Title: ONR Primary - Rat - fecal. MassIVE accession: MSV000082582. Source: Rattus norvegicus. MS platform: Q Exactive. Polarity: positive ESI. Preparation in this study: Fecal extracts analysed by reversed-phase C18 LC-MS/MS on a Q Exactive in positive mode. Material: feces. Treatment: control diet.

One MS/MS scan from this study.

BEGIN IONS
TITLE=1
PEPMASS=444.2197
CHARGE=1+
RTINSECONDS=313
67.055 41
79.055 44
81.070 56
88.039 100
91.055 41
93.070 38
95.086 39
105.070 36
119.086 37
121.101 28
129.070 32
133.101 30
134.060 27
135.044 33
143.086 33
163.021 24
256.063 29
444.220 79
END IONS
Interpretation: Formula candidates: C25H34NO4S+ (100% of fragment height). The first would be C25H33NO4S as [M+H]+. Under C25H34NO4S+: peaks explained: 256.063 C11H14NO4S+, 163.021 C9H7OS+, 143.086 C11H11+, 135.044 C8H7O2+, 134.060 C8H8NO+, 133.101 C10H13+, 129.070 C10H9+, 121.101 C9H13+, 119.086 C9H11+, 105.070 C8H9+, 95.086 C7H11+, 93.070 C7H9+, 91.055 C7H7+, 88.039 C3H6NO2+, 81.070 C6H9+, 79.055 C6H7+, 67.055 C5H7+. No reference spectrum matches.
